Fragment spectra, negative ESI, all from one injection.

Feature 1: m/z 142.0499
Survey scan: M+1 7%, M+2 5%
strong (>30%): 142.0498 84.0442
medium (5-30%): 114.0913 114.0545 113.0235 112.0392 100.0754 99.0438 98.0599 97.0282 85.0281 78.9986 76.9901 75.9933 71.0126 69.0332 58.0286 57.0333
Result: Neutral losses: CH2O to 112.0392, HNCO to 99.0438, CO2 to 98.0599, CH3NO to 97.0282. No confident formula. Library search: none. It comes off at 1181 s. CE 35.

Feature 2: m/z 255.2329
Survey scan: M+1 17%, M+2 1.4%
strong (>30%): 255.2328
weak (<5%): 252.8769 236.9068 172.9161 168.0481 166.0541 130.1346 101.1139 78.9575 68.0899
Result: Ion formula C16H31O2-; adduct and structure open. It comes off at 1084 s. CE 35.

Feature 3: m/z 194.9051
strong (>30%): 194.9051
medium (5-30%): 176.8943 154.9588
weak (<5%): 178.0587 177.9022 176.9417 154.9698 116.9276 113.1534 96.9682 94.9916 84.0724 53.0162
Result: Reads as inorganic or metal-containing ion. Estimated probability 0.80. It comes off at 1308 s. CE 35.

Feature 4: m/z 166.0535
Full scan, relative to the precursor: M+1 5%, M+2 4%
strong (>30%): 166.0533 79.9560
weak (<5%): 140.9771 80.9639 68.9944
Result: Reads as inorganic or metal-containing ion. This scan alone may not settle the call. Estimated probability 0.78. It comes off at 1298 s. CE 35.

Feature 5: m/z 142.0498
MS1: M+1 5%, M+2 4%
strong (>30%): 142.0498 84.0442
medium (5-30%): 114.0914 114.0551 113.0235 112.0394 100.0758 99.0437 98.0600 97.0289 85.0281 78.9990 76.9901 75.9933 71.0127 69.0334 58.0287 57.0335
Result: Neutral losses: CH2O to 112.0394, HNCO to 99.0437, CO2 to 98.0600, CH3NO to 97.0289. No confident formula. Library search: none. It comes off at 1265 s. CE 35.

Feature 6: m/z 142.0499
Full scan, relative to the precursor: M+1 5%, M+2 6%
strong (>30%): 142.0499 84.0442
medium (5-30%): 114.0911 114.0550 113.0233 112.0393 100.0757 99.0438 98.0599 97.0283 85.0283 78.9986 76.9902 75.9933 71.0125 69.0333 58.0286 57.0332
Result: Neutral losses: CH2O to 112.0393, HNCO to 99.0438, CO2 to 98.0599, CH3NO to 97.0283. No confident formula. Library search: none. It comes off at 1128 s. CE 35.

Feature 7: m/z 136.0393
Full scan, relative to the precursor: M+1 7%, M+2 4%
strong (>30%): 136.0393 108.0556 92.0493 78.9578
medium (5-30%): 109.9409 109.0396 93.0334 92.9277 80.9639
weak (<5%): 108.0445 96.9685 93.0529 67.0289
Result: Neutral losses: HNCO to 93.0334, CO2 to 92.0493. No confident formula. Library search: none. It comes off at 1223 s. CE 35.

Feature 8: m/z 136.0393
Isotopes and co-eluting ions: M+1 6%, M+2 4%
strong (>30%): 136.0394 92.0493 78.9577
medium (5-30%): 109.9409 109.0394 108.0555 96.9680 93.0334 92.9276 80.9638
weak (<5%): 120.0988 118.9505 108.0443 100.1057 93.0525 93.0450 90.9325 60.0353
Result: Neutral losses: HNCO to 93.0334, CO2 to 92.0493. No confident formula. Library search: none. It comes off at 1148 s. CE 35.

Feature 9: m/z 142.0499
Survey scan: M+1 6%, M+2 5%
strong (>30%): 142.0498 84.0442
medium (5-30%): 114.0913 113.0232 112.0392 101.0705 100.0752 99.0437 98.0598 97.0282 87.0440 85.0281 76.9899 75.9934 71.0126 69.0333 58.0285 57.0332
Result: Neutral losses: CH2O to 112.0392, HNCO to 99.0437, CO2 to 98.0598, CH3NO to 97.0282. No confident formula. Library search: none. It comes off at 1056 s. CE 35.

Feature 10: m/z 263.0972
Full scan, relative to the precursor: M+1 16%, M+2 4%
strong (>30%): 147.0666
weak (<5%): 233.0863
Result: Candidate ion formulas, none certain: C11H19O5S- 0.30. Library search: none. It comes off at 1032 s. CE 35.

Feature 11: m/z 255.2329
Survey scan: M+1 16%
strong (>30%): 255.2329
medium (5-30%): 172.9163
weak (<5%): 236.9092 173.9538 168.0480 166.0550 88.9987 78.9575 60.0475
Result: Ion formula C16H31O2-; adduct and structure open. It comes off at 1060 s. CE 35.

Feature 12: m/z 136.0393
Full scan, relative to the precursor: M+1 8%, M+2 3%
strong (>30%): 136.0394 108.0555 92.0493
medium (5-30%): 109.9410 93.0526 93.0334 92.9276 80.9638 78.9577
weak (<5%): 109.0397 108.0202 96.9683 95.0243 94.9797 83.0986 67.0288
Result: Neutral losses: HNCO to 93.0334, CO2 to 92.0493. No confident formula. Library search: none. It comes off at 1053 s. CE 35.

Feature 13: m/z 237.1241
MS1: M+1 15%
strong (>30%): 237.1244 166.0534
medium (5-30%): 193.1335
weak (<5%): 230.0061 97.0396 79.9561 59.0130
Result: Neutral losses: CO2 to 193.1335. Candidate ion formulas, none certain: C12H17N2O3- 0.77. Top candidate: [M-H]- of C12H18N2O3. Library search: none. It comes off at 1268 s. CE 35.

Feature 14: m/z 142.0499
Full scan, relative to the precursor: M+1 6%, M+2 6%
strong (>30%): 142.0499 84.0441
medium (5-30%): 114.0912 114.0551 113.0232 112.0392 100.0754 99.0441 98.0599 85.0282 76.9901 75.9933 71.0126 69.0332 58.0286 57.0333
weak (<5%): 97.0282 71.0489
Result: Neutral losses: CO to 114.0551, CH2O to 112.0392, HNCO to 99.0441, CO2 to 98.0599. No confident formula. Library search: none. It comes off at 1233 s. CE 35.

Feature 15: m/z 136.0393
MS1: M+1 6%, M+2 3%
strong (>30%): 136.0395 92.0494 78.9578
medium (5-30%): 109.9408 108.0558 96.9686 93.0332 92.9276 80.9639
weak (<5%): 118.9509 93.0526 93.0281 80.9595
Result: Neutral losses: HNCO to 93.0332, CO2 to 92.0494. No confident formula. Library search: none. It comes off at 1101 s. CE 35.

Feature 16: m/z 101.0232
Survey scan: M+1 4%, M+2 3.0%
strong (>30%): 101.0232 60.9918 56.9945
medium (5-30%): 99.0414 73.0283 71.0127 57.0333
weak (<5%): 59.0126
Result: Neutral losses: CH2O to 71.0127, CO2 to 57.0333. No confident formula. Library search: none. It comes off at 1233 s. CE 35.

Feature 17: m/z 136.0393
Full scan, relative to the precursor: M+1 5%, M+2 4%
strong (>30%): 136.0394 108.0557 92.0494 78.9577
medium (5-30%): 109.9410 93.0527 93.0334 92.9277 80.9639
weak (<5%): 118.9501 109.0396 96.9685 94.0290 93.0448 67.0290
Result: Neutral losses: HNCO to 93.0334, CO2 to 92.0494. No confident formula. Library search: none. It comes off at 1171 s. CE 35.

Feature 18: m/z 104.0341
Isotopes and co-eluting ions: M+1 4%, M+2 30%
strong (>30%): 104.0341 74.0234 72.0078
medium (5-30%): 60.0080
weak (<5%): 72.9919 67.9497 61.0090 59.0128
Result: Neutral losses: CH2O to 74.0234, CH4O to 72.0078. No confident formula. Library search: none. It comes off at 1311 s. CE 35.

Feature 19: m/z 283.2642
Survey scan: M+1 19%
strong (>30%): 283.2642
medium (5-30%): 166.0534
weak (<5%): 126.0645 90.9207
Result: Ion formula C18H35O2-; adduct and structure open. It comes off at 1243 s. CE 35.

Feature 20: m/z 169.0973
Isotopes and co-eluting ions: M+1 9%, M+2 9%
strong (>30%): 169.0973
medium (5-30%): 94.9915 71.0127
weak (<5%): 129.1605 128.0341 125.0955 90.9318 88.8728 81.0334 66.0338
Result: Best ion formula, uncertain: C8H13N2O2-. The call may need more than this one scan. It comes off at 1291 s. CE 35.

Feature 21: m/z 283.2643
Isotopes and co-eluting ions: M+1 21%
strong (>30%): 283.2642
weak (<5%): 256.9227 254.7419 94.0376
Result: Ion formula C18H35O2-; adduct and structure open. It comes off at 1141 s. CE 35.

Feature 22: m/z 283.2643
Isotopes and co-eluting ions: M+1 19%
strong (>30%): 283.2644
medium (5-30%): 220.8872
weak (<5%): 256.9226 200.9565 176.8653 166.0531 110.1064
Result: Ion formula C18H35O2-; adduct and structure open. It comes off at 1107 s. CE 35.

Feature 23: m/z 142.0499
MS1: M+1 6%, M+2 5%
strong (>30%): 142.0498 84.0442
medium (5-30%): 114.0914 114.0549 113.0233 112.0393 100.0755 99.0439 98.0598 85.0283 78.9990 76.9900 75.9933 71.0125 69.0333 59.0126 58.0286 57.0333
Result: Neutral losses: CO to 114.0549, CH2O to 112.0393, HNCO to 99.0439, CO2 to 98.0598. No confident formula. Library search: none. It comes off at 1080 s. CE 35.

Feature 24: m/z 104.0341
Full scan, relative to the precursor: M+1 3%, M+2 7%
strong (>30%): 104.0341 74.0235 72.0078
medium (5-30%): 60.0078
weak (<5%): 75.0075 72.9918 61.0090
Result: Neutral losses: CH2O to 74.0235, CH4O to 72.0078. No confident formula. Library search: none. It comes off at 1032 s. CE 35.

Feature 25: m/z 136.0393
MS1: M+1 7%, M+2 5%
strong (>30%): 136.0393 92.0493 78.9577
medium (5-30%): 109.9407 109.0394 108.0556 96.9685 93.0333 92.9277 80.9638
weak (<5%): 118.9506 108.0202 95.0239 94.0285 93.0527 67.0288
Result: Neutral losses: HNCO to 93.0333, CO2 to 92.0493. No confident formula. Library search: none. It comes off at 1275 s. CE 35.

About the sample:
Organism or sample type: Saccharomyces cerevisiae
Mass spectrometer: Thermo Q Exactive Orbitrap
Preparation in this study: Cells washed with ammonium acetate, extracted in 80% methanol at -80C, dried and reconstituted in 50% acetonitrile; HILIC (ZIC-pHILIC, pH 9.7) on Vanquish UHPLC with Q Exactive, polarity switching, full scan 70-1000.
Sample: genotype: histone H3 H113N mutant; material: yeast cells; medium: yeast Synthetic Complete Medium; extract: 80% methanol
Data set: A pathogenic role for histone H3 copper reductase activity in a yeast model of Friedreich’s Ataxia
Repository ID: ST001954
